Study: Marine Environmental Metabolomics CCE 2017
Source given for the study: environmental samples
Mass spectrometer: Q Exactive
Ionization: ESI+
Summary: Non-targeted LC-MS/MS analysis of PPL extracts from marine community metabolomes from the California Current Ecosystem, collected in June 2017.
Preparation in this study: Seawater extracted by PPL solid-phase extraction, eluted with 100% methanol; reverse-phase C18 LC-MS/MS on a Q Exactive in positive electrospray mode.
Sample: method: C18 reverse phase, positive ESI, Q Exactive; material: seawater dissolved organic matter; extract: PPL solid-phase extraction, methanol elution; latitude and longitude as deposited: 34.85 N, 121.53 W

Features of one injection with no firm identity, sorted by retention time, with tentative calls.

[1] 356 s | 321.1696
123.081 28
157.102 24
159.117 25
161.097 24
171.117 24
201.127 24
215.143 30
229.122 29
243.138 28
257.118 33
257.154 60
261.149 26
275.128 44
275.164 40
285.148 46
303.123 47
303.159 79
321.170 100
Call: Fragments with one fitting formula: 171.117 C13H15+, 159.117 C12H15+, 123.081 C8H11O+.

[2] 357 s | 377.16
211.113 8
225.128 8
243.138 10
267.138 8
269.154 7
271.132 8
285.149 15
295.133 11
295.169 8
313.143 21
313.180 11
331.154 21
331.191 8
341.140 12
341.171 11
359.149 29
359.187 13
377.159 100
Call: Unassigned.

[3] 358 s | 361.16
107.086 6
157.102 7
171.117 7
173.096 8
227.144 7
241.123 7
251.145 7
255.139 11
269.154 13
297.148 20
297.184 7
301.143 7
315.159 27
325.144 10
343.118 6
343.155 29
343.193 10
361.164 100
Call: Fragments with one fitting formula: 171.117 C13H15+, 107.086 C8H11+.

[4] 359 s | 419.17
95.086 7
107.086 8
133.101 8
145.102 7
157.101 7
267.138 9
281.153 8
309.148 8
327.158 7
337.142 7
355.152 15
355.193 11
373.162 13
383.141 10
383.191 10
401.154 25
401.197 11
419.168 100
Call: Fragments with one fitting formula: 133.101 C10H13+, 107.086 C8H11+, 95.086 C7H11+.

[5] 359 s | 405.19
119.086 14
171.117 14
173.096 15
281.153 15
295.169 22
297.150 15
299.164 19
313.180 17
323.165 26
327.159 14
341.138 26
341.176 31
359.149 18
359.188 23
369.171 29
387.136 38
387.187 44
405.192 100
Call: Fragments with one fitting formula: 171.117 C13H15+, 119.086 C9H11+.

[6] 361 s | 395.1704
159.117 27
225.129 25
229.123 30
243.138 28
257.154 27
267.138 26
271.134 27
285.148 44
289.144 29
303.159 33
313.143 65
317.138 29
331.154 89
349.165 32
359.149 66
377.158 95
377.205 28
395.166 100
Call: Fragments with one fitting formula: 159.117 C12H15+.

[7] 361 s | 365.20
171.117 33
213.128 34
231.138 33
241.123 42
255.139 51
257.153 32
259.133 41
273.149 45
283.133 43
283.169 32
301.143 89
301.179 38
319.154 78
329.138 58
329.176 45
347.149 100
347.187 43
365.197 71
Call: Probably not a sample metabolite as such: calcium adduct ion, CaC16H36NO3Cl+.

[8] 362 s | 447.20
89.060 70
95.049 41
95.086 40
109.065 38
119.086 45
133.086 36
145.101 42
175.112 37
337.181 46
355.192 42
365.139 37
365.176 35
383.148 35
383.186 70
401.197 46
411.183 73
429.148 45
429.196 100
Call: Fragments with one fitting formula: 133.086 C6H13O3+, 119.086 C9H11+, 109.065 C7H9O+, 95.086 C7H11+, 95.049 C6H7O+, 89.060 C4H9O2+.

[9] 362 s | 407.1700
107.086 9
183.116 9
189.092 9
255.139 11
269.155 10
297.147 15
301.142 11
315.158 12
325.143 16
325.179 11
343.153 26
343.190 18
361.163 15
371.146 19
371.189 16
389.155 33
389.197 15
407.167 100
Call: Fragments with one fitting formula: 107.086 C8H11+.

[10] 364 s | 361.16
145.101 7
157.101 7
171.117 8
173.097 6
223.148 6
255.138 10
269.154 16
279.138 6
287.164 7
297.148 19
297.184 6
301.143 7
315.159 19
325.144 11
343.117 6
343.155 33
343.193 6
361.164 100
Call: Fragments with one fitting formula: 171.117 C13H15+.

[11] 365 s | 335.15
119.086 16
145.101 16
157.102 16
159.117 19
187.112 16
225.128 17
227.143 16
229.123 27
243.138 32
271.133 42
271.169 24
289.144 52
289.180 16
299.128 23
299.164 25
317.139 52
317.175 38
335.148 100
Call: Fragments with one fitting formula: 159.117 C12H15+, 119.086 C9H11+.

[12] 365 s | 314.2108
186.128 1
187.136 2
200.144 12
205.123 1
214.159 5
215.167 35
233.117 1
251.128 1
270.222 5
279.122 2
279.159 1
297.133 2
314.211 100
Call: No annotation.

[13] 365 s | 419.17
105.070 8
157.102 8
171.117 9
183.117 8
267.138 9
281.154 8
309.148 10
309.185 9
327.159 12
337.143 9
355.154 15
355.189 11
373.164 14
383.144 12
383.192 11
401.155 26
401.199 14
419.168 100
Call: Fragments with one fitting formula: 171.117 C13H15+, 105.070 C8H9+.

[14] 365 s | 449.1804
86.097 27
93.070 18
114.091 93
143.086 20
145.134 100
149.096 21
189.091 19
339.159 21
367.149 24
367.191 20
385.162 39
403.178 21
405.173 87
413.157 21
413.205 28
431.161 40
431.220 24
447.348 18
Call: Fragments with one fitting formula: 149.096 C10H13O+, 145.134 C7H17N2O+, 143.086 C11H11+, 114.091 C6H12NO+, 93.070 C7H9+, 86.097 C5H12N+.

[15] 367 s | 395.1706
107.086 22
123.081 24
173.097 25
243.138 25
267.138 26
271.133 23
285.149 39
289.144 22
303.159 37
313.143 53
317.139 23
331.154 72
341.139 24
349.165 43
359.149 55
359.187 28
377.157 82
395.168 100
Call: Fragments with one fitting formula: 123.081 C8H11O+, 107.086 C8H11+.

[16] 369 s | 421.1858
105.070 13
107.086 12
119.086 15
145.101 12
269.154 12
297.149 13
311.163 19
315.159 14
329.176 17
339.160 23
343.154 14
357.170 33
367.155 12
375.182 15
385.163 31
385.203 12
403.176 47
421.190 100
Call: Fragments with one fitting formula: 119.086 C9H11+, 107.086 C8H11+, 105.070 C8H9+.

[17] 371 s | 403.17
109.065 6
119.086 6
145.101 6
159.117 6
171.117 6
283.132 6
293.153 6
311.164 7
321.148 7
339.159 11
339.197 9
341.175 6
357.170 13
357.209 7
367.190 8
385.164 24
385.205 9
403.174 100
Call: Probably not a sample metabolite as such: calcium adduct ion, CaC17H33NO5S+.

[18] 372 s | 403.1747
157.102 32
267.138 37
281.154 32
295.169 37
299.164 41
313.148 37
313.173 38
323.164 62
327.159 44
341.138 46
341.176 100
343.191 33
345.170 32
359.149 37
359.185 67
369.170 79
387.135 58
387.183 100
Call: Reads as metal adduct ion.

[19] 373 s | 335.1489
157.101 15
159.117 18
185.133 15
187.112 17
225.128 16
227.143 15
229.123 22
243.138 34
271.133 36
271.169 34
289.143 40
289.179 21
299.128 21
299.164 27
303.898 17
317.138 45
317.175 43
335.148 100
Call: Fragments with one fitting formula: 159.117 C12H15+.

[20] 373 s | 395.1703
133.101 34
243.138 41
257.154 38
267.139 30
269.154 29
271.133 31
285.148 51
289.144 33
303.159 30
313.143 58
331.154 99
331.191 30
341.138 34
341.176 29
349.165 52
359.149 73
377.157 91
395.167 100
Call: Fragments with one fitting formula: 133.101 C10H13+.

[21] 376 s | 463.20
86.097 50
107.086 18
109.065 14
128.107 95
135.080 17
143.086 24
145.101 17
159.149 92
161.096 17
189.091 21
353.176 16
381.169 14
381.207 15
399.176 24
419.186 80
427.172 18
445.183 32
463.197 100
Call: Fragments with one fitting formula: 159.149 C8H19N2O+, 143.086 C11H11+, 135.080 C9H11O+, 128.107 C7H14NO+, 109.065 C7H9O+, 107.086 C8H11+, 86.097 C5H12N+.

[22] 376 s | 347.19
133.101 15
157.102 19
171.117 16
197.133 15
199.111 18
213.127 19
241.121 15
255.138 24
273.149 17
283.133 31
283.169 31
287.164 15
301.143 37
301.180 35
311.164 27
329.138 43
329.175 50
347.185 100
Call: Fragments with one fitting formula: 171.117 C13H15+, 133.101 C10H13+.

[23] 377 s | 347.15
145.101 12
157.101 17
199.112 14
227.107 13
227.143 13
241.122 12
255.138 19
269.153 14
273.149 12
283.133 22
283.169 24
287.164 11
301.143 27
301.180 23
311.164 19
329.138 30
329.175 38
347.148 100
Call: No confident match or formula.

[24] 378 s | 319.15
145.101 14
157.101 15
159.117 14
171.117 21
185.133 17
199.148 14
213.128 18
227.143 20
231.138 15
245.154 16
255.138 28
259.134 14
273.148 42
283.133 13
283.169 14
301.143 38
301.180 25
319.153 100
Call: Not annotated.

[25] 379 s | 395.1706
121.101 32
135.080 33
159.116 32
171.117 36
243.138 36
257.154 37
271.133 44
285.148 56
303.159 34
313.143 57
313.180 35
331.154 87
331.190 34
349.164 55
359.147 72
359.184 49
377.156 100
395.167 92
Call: Fragments with one fitting formula: 171.117 C13H15+, 159.116 C12H15+, 135.080 C9H11O+, 121.101 C9H13+.
